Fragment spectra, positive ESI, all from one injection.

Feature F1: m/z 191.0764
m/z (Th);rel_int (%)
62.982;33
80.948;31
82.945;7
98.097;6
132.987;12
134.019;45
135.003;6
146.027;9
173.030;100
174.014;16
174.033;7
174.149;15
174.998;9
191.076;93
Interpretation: Unassigned. tR 0.2 min.

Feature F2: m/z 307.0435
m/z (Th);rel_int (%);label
57.933;6;
80.948;15;
86.097;11;
160.047;8;
174.038;100;C4H6N4O4+•
175.002;14;C5H4KN4O+ (loss of C5H8O4)
175.042;10;
176.065;10;
266.182;8;
307.043;22;C10H12KN4O5+ precursor
Interpretation: C10H12KN4O5+; most likely C10H12N4O5 as [M+K]+. No structure assigned. This ion alone may not settle the call. Confidence 0.72. tR 0.4 min.

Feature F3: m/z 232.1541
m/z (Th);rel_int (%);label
59.928;4;
62.085;4;
85.029;100;C4H5O2+ (loss of C7H17NO2)
86.011;5;
86.097;18;C5H12N+ (loss of C6H10O4)
96.922;6;
111.082;5;
151.002;6;
164.920;29;
173.081;15;C8H13O4+ (loss of C3H9N)
185.096;7;
186.099;8;
232.154;44;C11H22NO4+ precursor
Interpretation: Composition C11H22NO4+; not identified further. Class: Fatty Acyls. This scan alone may not settle the call. Confidence 0.98. tR 0.8 min.

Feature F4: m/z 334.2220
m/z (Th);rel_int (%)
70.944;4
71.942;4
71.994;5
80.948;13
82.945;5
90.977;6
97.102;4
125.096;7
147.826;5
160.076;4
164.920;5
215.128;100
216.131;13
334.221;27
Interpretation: Low-mass fragments fit 125.096 C8H13O+. Ranked ion formulas (unconfirmed): C16H32NO6+ (score 0.18, explains 34%). tR 2.6 min.

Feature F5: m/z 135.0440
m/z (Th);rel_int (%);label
72.081;5;
72.949;5;
77.036;5;
79.055;12;C6H7+ (loss of C2O2)
91.055;21;C7H7+ (loss of CO2)
95.050;22;
104.074;5;
107.086;6;
135.044;100;C8H7O2+ precursor
Interpretation: C8H7O2+; most likely C8H6O2 as [M+H]+. No structure assigned. Confidence 0.72. tR 2.7 min.
Structure candidates for C8H6O2 [M+H]+, most likely first: 7H-cyclopenta[c]pyran-3-one, O=c1cc2c(co1)CC=C2 (0.27) | not listed (0.73)

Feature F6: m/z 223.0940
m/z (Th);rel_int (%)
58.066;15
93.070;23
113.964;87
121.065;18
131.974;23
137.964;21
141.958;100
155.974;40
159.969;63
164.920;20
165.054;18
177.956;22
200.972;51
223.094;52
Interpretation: Reads as inorganic or metal-containing ion. Confidence 0.80. tR 2.9 min.

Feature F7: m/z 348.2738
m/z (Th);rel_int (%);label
57.071;11;C4H9+
80.948;12;
82.945;20;
85.102;30;C6H13+
90.977;19;
95.086;13;C7H11+
113.096;32;C7H13O+
139.112;16;C9H15O+
165.127;11;C11H17O+ (loss of C7H21NO4)
185.117;34;C10H17O3+ (loss of C8H21NO2)
189.112;17;C9H17O4+ (loss of C9H21NO)
277.216;52;C18H29O2+ (loss of H9NO3)
295.226;100;C18H31O3+ (loss of 2 H2O + NH3)
296.230;28;
Interpretation: A weak lead: FA 18:1;O3, C18H34O5, [M+NH4]+. Confidence 0.56. tR 4.1 min.

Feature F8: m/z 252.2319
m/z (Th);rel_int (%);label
55.055;44;C4H7+ (loss of C12H23NO)
60.045;46;C2H6NO+ (loss of C14H24)
69.071;86;C5H9+ (loss of C11H21NO)
80.948;75;
81.071;70;C6H9+ (loss of C10H21NO)
82.945;40;
83.086;100;C6H11+ (loss of C10H19NO)
95.086;65;C7H11+ (loss of C9H19NO)
97.101;59;C7H13+ (loss of C9H17NO)
109.101;38;C8H13+ (loss of C8H17NO)
111.117;38;C8H15+ (loss of C8H15NO)
212.237;85;
217.195;39;C16H25+ (loss of H2O + NH3)
252.232;32;C16H30NO+ precursor
Interpretation: C16H30NO+; most likely C16H29NO as [M+H]+. No structure assigned. Confidence 0.78. tR 4.6 min.

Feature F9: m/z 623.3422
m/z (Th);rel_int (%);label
80.948;8;
89.933;7;
90.977;9;
91.886;8;
95.086;7;C7H11+
135.118;7;
145.101;8;C11H13+
161.133;8;C12H17+
226.952;10;
255.210;100;C19H27+
256.214;22;
273.222;38;C19H29O+
350.101;9;
517.908;8;
Interpretation: Ion formula probably C33H51O11+. Confidence 0.79. tR 4.6 min.

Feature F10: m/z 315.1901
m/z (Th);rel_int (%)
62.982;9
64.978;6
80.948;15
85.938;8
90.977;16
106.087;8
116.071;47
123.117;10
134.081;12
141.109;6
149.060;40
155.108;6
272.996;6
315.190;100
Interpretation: Low-mass fragments fit 134.081 C5H12NO3+, 123.117 C9H15+, 116.071 C5H10NO2+, 106.087 C4H12NO2+. tR 5.3 min.

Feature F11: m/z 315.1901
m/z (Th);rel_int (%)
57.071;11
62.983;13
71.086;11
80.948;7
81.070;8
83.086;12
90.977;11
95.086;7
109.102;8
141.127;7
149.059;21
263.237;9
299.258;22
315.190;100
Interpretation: Low-mass fragments fit 141.127 C9H17O+, 109.102 C8H13+, 95.086 C7H11+. tR 6.0 min.

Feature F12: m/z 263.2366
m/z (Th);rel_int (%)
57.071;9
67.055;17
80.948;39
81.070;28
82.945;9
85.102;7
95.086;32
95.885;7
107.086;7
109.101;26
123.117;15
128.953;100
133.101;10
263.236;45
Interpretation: Ion formula probably C18H31O+. tR 6.2 min.

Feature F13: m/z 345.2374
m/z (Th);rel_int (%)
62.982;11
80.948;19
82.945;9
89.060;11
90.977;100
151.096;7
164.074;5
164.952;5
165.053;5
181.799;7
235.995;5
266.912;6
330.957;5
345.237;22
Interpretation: Low-mass fragments fit 151.096 C6H15O4+, 89.060 C4H9O2+. tR 6.6 min.

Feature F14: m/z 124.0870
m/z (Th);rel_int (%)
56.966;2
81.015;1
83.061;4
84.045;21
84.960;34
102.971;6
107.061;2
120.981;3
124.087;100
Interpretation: Composition C6H10N3+; not identified further. This scan alone may not settle the call. tR 8.4 min.

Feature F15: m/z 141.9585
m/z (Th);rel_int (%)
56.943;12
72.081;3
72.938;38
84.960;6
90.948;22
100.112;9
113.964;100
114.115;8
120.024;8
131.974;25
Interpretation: Reads as inorganic or metal-containing ion. Confidence 0.80. tR 9.2 min.

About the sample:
Sample origin: Homo sapiens
Mass spectrometer: Q Exactive
Sample: material: blood plasma
Title: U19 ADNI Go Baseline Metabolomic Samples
Keywords: plasma
MassIVE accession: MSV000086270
